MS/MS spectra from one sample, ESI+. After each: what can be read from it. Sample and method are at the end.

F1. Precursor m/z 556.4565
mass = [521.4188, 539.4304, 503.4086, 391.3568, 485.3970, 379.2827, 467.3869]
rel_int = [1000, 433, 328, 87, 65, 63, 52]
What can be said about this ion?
Tentative composition C32H62NO6+. RT 1.4 min.
Structure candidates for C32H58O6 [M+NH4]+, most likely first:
- 13,20-dioxodotriacontanedioic acid, O=C(O)CCCCCCCCCCCC(=O)CCCCCCC(=O)CCCCCCCCCCCC(=O)O, p=0.34
- something else, p=0.66
Annotated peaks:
- 391.3568 C26H47O2+
- 467.3869 C32H51O2+ (loss of H11NO4)
- 485.3970 C32H53O3+ (loss of H9NO3)
- 503.4086 C32H55O4+ (loss of 2 H2O + NH3)
- 521.4188 C32H57O5+ (loss of H2O + NH3)
- 539.4304 C32H59O6+ (loss of NH3)

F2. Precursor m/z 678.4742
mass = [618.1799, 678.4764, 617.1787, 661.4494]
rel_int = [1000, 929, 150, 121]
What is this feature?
Tentative composition C35H68NO11+. Some main peaks are unassigned, so the spectrum may be mixed. RT 1.4 min.

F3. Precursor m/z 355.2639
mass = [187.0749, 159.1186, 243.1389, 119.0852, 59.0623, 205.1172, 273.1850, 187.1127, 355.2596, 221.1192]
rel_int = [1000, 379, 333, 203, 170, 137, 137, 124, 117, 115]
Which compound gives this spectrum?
Tentative composition C24H35O2+. This spectrum alone may not be enough to confirm it. RT 1.5 min.
Annotated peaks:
- 119.0852 C9H11+
- 187.0749 C12H11O2+
- 187.1127 C13H15O+
- 243.1389 C16H19O2+
- 273.1850 C18H25O2+ (loss of C6H10)
- 355.2596 C24H35O2+ precursor

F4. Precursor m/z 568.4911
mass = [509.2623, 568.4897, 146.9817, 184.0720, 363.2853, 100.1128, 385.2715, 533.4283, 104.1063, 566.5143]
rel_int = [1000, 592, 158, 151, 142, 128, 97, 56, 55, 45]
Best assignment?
Low-mass fragments fit 104.1063 C5H14NO+, 100.1128 C6H14N+. RT 1.5 min.

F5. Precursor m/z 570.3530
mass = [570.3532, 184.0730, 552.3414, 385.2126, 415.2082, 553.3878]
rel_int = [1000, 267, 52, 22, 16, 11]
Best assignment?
Neutral losses: H2O to 552.3414. Formula candidates: C30H53NO7P+ (score 0.75, explains 64%); C32H48N3O6+ (score 0.23, explains 63%). If right, neutral C30H52NO7P, [M+H]+. If C30H53NO7P+: main product ions: 552.3414 C30H51NO6P+, 385.2126 C20H34O5P+, 184.0730 C5H15NO4P+. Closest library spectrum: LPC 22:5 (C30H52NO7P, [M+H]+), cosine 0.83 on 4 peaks; too weak to name it. RT 1.5 min.

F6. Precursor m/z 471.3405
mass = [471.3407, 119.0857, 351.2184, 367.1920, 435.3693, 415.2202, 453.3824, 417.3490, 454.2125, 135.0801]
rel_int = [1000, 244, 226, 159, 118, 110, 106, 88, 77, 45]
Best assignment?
Low-mass fragments fit 119.0857 C9H11+. RT 1.5 min.

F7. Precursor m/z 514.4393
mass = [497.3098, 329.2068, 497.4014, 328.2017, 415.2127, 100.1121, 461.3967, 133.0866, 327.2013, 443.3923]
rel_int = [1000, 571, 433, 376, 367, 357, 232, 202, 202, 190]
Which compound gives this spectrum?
Low-mass fragments fit 133.0866 C6H13O3+, 100.1121 C6H14N+. Commonly read as 133.0866 (polyethylene glycol unit), though other structures fit. RT 1.5 min.

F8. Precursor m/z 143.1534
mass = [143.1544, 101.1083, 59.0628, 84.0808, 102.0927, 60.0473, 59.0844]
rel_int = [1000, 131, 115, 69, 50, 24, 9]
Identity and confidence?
Ion C8H19N2+, likely [M+H]+ of C8H18N2; structure open. Likely class: Organonitrogen compounds. RT 1.6 min.
Structure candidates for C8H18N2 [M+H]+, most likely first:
- N,N'-di(propan-2-yl)ethene-1,2-diamine, CC(C)NC=CNC(C)C, p=0.06
- N,N'-di(propan-2-yl)ethanimidamide, CC(=NC(C)C)NC(C)C, p=0.06
- something else, p=0.88
Annotated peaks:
- 59.0844 C4H11+ (loss of C4H8N2)
- 84.0808 C5H10N+ (loss of C3H9N)
- 101.1083 C5H13N2+ (loss of C3H6)
- 143.1544 C8H19N2+ precursor

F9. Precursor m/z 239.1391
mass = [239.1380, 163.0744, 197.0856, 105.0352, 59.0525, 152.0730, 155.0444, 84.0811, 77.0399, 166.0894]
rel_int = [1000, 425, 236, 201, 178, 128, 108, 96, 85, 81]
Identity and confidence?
Low-mass fragments fit 84.0811 C5H10N+. Commonly read as 84.0811 (lysine or pipecolate immonium), though other structures fit. RT 1.6 min.

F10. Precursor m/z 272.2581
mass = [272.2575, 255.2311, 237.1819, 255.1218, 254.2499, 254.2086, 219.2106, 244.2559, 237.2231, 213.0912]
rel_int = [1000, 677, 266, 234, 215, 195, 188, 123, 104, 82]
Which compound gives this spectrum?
Ion C16H34NO2+, likely [M+H]+ of C16H33NO2; structure open. RT 1.6 min.

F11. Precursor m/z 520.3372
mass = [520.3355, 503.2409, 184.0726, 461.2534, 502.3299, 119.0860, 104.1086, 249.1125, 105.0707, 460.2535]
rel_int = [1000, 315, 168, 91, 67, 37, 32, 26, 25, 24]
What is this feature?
Ion formula C26H51NO7P+; adduct and structure open. RT 1.6 min.

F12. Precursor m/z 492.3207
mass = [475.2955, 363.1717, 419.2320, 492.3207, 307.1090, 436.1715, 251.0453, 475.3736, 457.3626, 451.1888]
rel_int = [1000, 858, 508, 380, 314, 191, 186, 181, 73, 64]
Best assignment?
[M+NH4]+ of C28H43O4P, probably bis(2,4-ditert-butylphenyl) hydrogen phosphate, CC(C)(C)c1ccc(OP(=O)(O)Oc2ccc(C(C)(C)C)cc2C(C)(C)C)c(C(C)(C)C)c1. RT 1.7 min.
Structure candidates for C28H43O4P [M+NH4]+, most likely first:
- bis(2,4-ditert-butylphenyl) hydrogen phosphate, CC(C)(C)c1ccc(OP(=O)(O)Oc2ccc(C(C)(C)C)cc2C(C)(C)C)c(C(C)(C)C)c1, p=0.71
- something else, p=0.29
Annotated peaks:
- 251.0453 C12H12O4P+
- 307.1090 C16H20O4P+
- 363.1717 C20H28O4P+
- 419.2320 C24H36O4P+ (loss of C4H11N)
- 475.2955 C28H44O4P+ (loss of NH3)
- 492.3207 C28H47NO4P+ precursor

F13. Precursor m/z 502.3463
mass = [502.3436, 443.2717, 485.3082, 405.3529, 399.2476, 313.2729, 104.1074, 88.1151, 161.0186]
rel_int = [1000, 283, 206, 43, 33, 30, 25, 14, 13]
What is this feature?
Neutral losses: C3H9N to 443.2717. Low-mass fragments fit 104.1074 C5H14NO+. RT 1.7 min.

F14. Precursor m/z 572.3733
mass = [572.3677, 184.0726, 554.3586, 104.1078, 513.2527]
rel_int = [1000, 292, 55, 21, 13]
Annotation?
A weak lead: LPC 22:4, C30H54NO7P, [M+H]+. RT 1.8 min.
Annotated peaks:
- 104.1078 C5H14NO+
- 184.0726 C5H15NO4P+
- 554.3586 C30H53NO6P+ (loss of H2O)
- 572.3677 C30H55NO7P+ precursor

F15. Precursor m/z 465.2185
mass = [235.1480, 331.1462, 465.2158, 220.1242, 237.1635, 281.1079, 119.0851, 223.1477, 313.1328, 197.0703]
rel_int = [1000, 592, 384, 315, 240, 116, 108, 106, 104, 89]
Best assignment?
Low-mass fragments fit 119.0851 C9H11+. Formula candidates: C27H33N2O3S+ (score 0.13, explains 90%). RT 1.8 min.

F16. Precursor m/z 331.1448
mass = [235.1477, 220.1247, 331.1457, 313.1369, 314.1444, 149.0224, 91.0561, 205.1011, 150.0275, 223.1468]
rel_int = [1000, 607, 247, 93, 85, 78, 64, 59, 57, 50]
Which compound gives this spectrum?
Formula candidates: C18H20FN2O3+ (score 0.66, explains 77%). If right, neutral C18H19FN2O3, [M+H]+. If C18H20FN2O3+: main product ions: 313.1369 C18H18FN2O2+, 235.1477 C15H20FO+, 223.1468 C17H19+, 149.0224 C8H5O3+, 91.0561 C4H8FO+. RT 1.9 min.

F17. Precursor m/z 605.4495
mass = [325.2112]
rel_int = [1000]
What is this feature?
Formula candidates: C35H61N2O6+ (score 0.10, explains 51%). RT 1.9 min.

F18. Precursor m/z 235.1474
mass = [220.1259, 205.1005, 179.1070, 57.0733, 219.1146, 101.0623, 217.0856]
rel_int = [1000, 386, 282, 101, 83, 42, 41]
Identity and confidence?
Formula candidates: C18H19+ (score 0.92, explains 36%). RT 1.9 min.

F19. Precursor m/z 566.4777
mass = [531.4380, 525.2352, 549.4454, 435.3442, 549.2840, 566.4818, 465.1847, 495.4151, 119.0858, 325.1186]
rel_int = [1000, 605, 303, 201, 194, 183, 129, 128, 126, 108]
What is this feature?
Tentative composition C34H64NO5+. RT 1.9 min.

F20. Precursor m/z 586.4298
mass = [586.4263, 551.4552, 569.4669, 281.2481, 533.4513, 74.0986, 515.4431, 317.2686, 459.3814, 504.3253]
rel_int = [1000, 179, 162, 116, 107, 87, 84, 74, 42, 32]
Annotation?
Unassigned. RT 2.0 min.

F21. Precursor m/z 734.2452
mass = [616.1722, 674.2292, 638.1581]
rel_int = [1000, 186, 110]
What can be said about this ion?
Neutral losses: C2H4O2 to 674.2292. Formula candidates: C35H44NO14S+ (score 0.10, explains 92%). RT 2.0 min.

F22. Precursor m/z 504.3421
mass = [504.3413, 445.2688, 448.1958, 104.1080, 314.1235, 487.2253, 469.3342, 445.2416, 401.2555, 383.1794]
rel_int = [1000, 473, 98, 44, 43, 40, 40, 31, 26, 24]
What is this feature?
Tentative composition C24H52NNaO6P+. Likely class: Glycerophospholipids. RT 2.0 min.
Annotated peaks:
- 104.1080 C5H14NO+
- 445.2688 C21H43NaO6P+ (loss of C3H9N)
- 504.3413 C24H52NNaO6P+ precursor

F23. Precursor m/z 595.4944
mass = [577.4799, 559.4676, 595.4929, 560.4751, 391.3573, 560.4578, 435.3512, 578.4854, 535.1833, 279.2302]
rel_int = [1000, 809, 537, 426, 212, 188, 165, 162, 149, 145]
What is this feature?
Tentative composition C36H67O6+. This scan alone may not settle the call. RT 2.1 min.

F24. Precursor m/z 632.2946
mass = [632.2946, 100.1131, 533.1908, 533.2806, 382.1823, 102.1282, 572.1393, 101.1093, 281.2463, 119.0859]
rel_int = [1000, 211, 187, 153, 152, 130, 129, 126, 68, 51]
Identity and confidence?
Low-mass fragments fit 119.0859 C9H11+, 102.1282 C6H16N+, 100.1131 C6H14N+. RT 2.2 min.

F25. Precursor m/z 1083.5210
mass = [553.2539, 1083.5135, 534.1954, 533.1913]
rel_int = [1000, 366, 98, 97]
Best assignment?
Tentative composition C66H76NaO12+. This ion alone may not settle the call. Some main peaks are unassigned, so the spectrum may be mixed. RT 2.2 min.

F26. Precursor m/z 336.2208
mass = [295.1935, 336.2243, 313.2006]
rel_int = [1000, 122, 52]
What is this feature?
Formula candidates: C16H34NO4S+ (score 0.12, explains 69%). RT 2.2 min.

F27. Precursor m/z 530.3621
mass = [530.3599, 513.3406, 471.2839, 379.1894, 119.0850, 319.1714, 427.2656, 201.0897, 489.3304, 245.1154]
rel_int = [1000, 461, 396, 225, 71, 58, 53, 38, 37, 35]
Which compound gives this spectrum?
Low-mass fragments fit 119.0850 C9H11+. RT 2.3 min.

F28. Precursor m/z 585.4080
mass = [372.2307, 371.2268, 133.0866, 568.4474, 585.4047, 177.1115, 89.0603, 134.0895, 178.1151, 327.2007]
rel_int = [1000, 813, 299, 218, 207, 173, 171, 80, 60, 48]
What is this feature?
Low-mass fragments fit 133.0866 C6H13O3+, 89.0603 C4H9O2+. Commonly read as 133.0866 (polyethylene glycol unit), 89.0603 (polyethylene glycol unit), though other structures fit. RT 2.3 min.

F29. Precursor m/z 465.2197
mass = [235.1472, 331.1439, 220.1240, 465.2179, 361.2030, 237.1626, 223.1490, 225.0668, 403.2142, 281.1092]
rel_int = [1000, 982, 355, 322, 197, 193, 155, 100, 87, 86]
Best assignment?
Formula candidates: C27H33N2O3S+ (score 0.26, explains 94%). RT 2.3 min.

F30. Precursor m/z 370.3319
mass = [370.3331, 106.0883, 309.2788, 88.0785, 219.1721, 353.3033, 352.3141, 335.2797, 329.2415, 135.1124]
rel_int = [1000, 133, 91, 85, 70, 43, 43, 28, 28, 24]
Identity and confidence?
Ion formula C22H44NO3+; adduct and structure open. RT 2.4 min.

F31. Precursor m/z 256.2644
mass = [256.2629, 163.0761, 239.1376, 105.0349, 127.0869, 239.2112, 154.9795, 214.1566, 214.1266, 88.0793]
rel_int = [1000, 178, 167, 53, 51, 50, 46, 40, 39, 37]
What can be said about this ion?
Tentative composition C16H34NO+. RT 2.5 min.

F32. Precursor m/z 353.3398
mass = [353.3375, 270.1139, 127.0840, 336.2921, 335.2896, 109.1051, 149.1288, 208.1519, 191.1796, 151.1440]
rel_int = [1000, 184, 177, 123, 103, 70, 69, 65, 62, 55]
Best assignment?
Tentative composition C23H45O2+. This ion alone may not settle the call. RT 2.8 min.

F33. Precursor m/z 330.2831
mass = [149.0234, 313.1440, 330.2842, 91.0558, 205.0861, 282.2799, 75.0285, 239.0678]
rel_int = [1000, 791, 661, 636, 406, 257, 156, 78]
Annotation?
Ion C19H40NOS+, likely [M+H]+ of C19H39NOS; structure open. Some main peaks are unassigned, so the spectrum may be mixed. RT 3.2 min.

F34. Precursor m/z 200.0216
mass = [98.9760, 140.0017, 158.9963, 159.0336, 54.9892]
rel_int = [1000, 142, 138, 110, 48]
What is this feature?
Reads as calcium adduct ion (CaC6H10NO4+). RT 3.3 min.

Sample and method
Sample origin: Homo sapiens
Study design: Postmortem serum from infants who died of Sudden Infant Death Syndrome was compared with control infants by lipidomics. Pooled plasma, experiment pool and lipid standard runs serve as quality and reference samples.
Material: postmortem serum
Clinical group: Sudden Infant Death Syndrome
Method: positive mode
Dataset: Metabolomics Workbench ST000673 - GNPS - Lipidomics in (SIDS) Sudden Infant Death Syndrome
